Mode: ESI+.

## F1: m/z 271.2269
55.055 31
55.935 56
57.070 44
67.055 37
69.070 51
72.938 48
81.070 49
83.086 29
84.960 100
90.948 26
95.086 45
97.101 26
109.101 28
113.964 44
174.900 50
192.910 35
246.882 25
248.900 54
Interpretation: C16H31O3+; most likely C16H30O3 as [M+H]+. No structure assigned. Much of the strong signal is not assigned to this ion. tR 7.5 min.

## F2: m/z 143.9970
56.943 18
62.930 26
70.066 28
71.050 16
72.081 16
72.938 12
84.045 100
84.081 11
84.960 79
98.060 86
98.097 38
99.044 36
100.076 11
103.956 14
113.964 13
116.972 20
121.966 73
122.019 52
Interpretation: Reads as inorganic or metal-containing ion. This scan alone may not settle the call. tR 7.5 min.

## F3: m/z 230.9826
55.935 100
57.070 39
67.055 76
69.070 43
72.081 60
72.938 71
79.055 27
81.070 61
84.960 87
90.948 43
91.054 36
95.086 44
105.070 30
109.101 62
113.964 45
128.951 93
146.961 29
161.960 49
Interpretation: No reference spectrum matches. Formula: undetermined. tR 7.5 min.

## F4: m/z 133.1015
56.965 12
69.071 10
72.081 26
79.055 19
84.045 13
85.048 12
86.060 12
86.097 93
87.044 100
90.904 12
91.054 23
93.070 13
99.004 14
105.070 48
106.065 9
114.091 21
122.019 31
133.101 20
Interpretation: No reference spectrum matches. Formula: undetermined. Losses from the precursor: C2H4 to 105.070, C3H6 to 91.054. By mass alone: 105.070 C8H9+, 93.070 C7H9+, 91.054 C7H7+, 79.055 C6H7+. tR 7.5 min.

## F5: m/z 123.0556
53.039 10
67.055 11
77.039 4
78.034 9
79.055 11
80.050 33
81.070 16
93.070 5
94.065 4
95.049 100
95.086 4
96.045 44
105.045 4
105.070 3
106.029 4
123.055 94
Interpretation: Composition C6H7N2O+; not identified further. tR 7.4 min.

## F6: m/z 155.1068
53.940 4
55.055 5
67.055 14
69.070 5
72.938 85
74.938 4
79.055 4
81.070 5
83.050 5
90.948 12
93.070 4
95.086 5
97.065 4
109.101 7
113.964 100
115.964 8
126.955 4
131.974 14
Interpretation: C9H15O2+; most likely C9H14O2 as [M+H]+. No structure assigned. Much of the strong signal is not assigned to this ion. tR 7.4 min.

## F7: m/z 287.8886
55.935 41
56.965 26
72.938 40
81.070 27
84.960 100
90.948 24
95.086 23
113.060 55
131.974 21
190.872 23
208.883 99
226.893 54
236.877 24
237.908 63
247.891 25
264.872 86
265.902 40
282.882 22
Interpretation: Reads as inorganic or metal-containing ion. tR 7.4 min.

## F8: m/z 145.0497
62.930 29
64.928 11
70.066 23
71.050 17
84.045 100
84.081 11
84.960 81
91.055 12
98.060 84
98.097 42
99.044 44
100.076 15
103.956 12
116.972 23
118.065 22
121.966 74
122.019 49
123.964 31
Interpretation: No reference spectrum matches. Formula: undetermined. Losses from the precursor: CH2O2 to 99.044, C2H2O3 to 71.050. By mass alone: 99.044 C5H7O2+, 91.055 C7H7+, 84.045 C4H6NO+, 71.050 C4H7O+. tR 7.5 min.

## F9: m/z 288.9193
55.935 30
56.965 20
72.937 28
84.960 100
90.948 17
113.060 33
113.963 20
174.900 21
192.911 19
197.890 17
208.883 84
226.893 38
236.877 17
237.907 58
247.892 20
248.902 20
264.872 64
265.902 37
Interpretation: Reads as inorganic or metal-containing ion. tR 7.4 min.

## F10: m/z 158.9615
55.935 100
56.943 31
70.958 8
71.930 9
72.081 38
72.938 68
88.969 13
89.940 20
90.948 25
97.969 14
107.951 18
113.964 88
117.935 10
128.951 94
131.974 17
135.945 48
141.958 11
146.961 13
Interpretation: Reads as inorganic or metal-containing ion. tR 7.5 min.

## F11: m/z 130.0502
55.935 3
56.050 4 C3H6N+
71.930 8
72.938 4
74.024 5 C2H4NO2+
84.045 100 C4H6NO+
84.081 9
85.048 4
85.065 7
86.097 5
89.940 15
107.951 6
112.076 4
130.050 12 precursor
Interpretation: [M+H]+ of C5H7NO3; probably Pyroglutamic acid, O=C1CCC(C(=O)O)N1 or a near isomer. tR 7.4 min.
Chance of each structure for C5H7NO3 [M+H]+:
  Pyroglutamic acid, O=C1CCC(C(=O)O)N1 0.43
  4-hydroxy-2,3-dihydro-1H-pyrrole-2-carboxylic acid, O=C(O)C1CC(O)=CN1 0.03
  other 0.54

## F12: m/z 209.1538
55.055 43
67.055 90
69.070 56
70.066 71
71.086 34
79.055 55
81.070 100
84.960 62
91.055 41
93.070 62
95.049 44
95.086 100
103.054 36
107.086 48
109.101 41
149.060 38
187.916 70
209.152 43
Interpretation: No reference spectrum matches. Formula: undetermined. By mass alone: 109.101 C8H13+, 107.086 C8H11+, 95.086 C7H11+, 95.049 C6H7O+, 93.070 C7H9+, 91.055 C7H7+, 81.070 C6H9+, 79.055 C6H7+, 71.086 C5H11+, 69.070 C5H9+, 67.055 C5H7+, 55.055 C4H7+. tR 7.5 min.

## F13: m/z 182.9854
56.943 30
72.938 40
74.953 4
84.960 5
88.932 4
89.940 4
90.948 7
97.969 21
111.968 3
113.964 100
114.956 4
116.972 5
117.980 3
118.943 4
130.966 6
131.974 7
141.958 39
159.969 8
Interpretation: Reads as inorganic or metal-containing ion. tR 7.4 min.

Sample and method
MS platform: Q Exactive Plus
Study design: Large intestine tissue from mice infected with Trypanosoma cruzi (acute stage) or uninfected was profiled by untargeted metabolomics. Infected mice were treated for 10 days with carnitine, benznidazole or vehicle to see how treatment changes the gut metabolome.
Sample metadata: run type: standard; method: C8 reverse phase, positive mode ddMS2, Q Exactive Plus
Study: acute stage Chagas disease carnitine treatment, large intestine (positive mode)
